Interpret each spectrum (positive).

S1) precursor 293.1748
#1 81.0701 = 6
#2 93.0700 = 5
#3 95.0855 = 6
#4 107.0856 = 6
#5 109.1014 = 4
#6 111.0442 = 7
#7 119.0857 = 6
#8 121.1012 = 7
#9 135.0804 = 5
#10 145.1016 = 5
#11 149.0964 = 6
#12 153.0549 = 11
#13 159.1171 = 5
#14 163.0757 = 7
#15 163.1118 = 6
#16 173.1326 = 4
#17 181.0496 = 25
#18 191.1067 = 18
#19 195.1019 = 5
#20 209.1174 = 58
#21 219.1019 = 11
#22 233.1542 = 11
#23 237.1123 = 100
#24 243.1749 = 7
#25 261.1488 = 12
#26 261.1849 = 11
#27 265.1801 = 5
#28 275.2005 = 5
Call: Precursor loses CH4O to 261.1488, C4H8 to 237.1123, C2H4O2 to 233.1542. C17H25O4+; most likely C17H24O4 as [M+H]+. No structure assigned. Eluted at 602 s.

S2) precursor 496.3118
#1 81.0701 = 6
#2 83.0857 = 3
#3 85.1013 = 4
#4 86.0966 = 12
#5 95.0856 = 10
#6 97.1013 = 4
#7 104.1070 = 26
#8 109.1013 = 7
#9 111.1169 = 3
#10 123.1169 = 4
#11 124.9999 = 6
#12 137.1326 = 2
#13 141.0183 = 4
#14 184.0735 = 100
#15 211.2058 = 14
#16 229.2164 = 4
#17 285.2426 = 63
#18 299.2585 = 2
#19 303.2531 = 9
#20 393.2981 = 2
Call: Low-mass fragments fit 104.1070 C5H14NO+, 95.0856 C7H11+, 86.0966 C5H12N+. Often a marker: 104.1070 (choline); isomers are possible. Formula: undetermined. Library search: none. Eluted at 600 s.

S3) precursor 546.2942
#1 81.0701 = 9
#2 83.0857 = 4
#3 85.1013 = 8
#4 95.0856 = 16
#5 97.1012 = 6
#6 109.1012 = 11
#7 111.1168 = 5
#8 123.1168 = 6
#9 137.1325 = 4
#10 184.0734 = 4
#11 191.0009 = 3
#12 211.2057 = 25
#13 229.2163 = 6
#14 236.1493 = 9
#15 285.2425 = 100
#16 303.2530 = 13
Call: A weak lead: SQMG 14:0, C23H44O11S, [M+NH4]+. Eluted at 599 s.

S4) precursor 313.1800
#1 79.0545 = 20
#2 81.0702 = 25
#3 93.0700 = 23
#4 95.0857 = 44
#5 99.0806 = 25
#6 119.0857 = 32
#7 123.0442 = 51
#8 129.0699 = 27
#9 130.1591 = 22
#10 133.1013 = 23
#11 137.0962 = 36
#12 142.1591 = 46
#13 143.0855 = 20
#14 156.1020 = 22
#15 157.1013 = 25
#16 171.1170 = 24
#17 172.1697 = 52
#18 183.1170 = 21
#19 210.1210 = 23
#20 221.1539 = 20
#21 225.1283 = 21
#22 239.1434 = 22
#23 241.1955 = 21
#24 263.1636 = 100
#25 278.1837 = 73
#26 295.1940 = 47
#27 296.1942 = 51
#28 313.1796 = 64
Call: Tentative composition C20H25O3+. Eluted at 590 s.

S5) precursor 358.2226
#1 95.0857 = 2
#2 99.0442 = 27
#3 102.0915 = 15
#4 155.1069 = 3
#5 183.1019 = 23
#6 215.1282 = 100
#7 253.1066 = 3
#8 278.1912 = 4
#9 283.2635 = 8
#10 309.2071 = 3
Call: C18H32NO6+; most likely C18H28O6 as [M+NH4]+. No structure assigned. A better scan would help confirm this. Eluted at 603 s.

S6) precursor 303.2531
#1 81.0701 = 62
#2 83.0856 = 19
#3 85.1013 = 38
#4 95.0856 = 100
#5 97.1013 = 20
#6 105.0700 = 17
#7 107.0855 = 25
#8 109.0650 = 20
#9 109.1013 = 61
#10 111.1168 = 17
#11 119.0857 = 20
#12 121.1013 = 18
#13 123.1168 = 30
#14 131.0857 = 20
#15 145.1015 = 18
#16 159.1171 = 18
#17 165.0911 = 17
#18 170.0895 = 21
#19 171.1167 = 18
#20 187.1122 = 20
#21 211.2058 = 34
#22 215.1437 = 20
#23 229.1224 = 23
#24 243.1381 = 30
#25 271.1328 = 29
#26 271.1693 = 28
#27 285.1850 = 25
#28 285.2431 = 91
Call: Precursor loses H2O to 285.2431. A weak lead: MG 14:0, C17H34O4, [M+H]+. Eluted at 596 s.

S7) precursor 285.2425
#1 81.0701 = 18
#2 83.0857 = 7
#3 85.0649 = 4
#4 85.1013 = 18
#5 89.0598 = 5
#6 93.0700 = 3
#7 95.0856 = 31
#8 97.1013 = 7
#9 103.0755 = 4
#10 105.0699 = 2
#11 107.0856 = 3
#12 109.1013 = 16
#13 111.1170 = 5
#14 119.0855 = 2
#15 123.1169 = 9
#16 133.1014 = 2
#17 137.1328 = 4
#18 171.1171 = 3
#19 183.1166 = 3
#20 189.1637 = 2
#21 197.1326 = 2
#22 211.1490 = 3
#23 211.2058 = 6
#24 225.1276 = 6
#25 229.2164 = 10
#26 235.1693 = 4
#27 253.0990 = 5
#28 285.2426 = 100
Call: A weak lead: MG 14:0, C17H34O4, [M+H-H2O]+. Eluted at 597 s.

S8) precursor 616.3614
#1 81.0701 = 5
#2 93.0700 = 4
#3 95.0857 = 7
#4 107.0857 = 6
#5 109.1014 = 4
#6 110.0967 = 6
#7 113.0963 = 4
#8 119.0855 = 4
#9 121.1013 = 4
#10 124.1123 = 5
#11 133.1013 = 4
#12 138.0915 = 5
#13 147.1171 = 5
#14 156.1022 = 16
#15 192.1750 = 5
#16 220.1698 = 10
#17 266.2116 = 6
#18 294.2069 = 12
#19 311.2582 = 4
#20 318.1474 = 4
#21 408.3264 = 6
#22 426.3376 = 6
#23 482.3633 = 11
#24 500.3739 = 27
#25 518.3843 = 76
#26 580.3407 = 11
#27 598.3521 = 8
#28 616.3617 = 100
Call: Precursor loses H2O to 598.3521, 2 H2O to 580.3407, H3PO4 to 518.3843. Low-mass fragments fit 156.1022 C8H14NO2+, 107.0857 C8H11+, 95.0857 C7H11+. Candidate ion formulas, none certain: C33H55KNO7+ (100% of fragment height). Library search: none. Eluted at 594 s.

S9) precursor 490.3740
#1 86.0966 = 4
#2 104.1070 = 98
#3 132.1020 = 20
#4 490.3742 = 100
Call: [M+H]+ of C26H51NO7; probably LDGCC 16:0, CCCCCCCCCCCCCCCC(=O)OCC(O)COC(OCC[N+](C)(C)C)C(=O)[O-] or a near isomer. Eluted at 600 s.
Possible structures for C26H51NO7 [M+H]+ (probability): LDGCC 16:0, CCCCCCCCCCCCCCCC(=O)OCC(O)COC(OCC[N+](C)(C)C)C(=O)[O-] 0.84; not listed 0.16

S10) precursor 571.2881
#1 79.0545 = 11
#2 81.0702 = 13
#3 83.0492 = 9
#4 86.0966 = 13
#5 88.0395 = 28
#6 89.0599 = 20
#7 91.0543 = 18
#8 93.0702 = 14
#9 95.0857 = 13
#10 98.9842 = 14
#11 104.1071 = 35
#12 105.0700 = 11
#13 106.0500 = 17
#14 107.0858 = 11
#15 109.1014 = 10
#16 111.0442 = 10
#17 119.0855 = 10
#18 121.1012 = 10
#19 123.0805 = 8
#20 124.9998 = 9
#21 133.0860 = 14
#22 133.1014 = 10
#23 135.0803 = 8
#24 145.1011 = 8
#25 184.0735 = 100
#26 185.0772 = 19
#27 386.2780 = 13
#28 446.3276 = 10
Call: Low-mass fragments fit 104.1071 C5H14NO+, 89.0599 C4H9O2+, 88.0395 C3H6NO2+. Often a marker: 104.1071 (choline), 89.0599 (polyethylene glycol unit); isomers are possible. Formula: undetermined. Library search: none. Eluted at 601 s.

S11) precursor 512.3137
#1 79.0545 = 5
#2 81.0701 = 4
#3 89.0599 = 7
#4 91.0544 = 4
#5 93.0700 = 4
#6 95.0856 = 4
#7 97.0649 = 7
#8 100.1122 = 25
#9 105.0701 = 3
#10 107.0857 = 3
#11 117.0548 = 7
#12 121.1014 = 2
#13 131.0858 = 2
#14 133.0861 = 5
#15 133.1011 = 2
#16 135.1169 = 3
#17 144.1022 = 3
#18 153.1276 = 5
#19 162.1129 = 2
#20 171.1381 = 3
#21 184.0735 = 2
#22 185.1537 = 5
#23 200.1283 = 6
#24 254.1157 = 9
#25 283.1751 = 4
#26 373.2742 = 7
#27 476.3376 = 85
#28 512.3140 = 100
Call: Precursor loses HCl to 476.3376. Low-mass fragments fit 117.0548 C5H9O3+, 100.1122 C6H14N+, 97.0649 C6H9O+. Formula: undetermined. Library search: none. Eluted at 589 s.

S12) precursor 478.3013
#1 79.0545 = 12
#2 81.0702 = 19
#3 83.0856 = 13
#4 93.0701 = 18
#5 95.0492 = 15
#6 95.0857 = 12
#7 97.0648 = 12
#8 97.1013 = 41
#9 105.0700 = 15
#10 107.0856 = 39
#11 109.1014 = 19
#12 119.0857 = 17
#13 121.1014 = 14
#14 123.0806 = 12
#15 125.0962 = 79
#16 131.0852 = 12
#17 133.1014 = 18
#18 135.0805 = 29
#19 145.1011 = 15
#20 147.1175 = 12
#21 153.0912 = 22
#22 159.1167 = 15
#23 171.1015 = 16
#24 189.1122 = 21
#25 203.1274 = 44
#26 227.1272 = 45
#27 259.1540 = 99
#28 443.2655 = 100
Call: Precursor loses H2O + NH3 to 443.2655. Tentative composition C23H44NO9+. Eluted at 598 s.

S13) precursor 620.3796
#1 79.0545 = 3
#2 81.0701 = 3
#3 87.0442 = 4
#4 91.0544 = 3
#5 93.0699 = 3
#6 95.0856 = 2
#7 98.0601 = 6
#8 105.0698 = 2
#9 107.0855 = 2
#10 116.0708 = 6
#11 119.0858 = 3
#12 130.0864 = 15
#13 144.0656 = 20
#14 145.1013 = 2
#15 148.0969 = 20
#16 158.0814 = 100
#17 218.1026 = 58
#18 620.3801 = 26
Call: Low-mass fragments fit 158.0814 C7H12NO3+, 148.0969 C6H14NO3+, 144.0656 C6H10NO3+. Candidate ion formulas, none certain: C34H54NO9+ (100% of fragment height). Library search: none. Eluted at 598 s.

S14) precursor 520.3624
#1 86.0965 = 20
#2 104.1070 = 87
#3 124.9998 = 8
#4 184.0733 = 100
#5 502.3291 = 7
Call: Low-mass fragments fit 104.1070 C5H14NO+, 86.0965 C5H12N+. Often a marker: 104.1070 (choline); isomers are possible. Candidate ion formulas, none certain: C30H50NO6+ (91% of fragment height). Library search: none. Eluted at 591 s.

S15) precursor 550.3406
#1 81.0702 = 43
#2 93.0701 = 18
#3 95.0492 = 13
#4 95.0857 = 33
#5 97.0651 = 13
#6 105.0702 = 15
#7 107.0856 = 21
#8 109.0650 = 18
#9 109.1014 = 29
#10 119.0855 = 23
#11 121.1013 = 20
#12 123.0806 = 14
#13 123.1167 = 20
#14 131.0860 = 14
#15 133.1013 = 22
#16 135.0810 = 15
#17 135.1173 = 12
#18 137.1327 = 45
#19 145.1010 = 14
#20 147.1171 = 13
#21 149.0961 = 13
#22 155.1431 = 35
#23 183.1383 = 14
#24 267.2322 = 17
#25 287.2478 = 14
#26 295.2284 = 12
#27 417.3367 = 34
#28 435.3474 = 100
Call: C27H52NO8S+; most likely C27H48O8S as [M+NH4]+. No structure assigned. A better scan would help confirm this. Eluted at 600 s.

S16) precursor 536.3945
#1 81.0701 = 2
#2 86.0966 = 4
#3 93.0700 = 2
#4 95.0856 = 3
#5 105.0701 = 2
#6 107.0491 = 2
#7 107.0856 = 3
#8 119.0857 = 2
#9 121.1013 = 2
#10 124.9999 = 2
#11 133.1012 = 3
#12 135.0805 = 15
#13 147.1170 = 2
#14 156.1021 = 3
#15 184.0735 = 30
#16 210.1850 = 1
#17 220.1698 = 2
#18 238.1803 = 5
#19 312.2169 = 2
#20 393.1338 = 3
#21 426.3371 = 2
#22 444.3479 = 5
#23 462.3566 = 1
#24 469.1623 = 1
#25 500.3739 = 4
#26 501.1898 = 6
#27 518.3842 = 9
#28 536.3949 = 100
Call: Precursor loses H2O to 518.3842, 2 H2O to 500.3739. Low-mass fragments fit 135.0805 C9H11O+, 95.0856 C7H11+, 86.0966 C5H12N+. Formula: undetermined. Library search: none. Eluted at 596 s.

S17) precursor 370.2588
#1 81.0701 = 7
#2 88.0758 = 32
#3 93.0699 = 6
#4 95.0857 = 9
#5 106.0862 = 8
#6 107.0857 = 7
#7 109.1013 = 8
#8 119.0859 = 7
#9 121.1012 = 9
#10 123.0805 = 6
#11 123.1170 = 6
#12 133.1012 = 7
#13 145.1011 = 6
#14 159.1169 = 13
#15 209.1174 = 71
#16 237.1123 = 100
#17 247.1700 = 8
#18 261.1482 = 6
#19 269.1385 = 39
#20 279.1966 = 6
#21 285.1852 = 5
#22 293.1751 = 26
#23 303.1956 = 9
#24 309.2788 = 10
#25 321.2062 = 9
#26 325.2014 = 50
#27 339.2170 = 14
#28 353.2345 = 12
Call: Precursor loses CH5N to 339.2170, C2H7N to 325.2014. The ion is C20H36NO5+. A better scan would help confirm this. Eluted at 603 s.

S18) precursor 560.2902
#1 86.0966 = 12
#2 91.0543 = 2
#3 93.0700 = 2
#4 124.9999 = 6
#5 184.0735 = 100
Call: Low-mass fragments fit 86.0966 C5H12N+. Formula: undetermined. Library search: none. Eluted at 597 s.

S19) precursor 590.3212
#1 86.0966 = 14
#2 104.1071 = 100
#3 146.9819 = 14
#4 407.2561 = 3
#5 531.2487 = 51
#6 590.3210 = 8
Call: Precursor loses C3H9N to 531.2487. A weak lead: LPC 22:6, C30H50NO7P, [M+Na]+. Eluted at 590 s.

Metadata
Source given for the study: Ocean Environmental Samples
Instrument: Q Exactive
Method: Q Exactive
Title: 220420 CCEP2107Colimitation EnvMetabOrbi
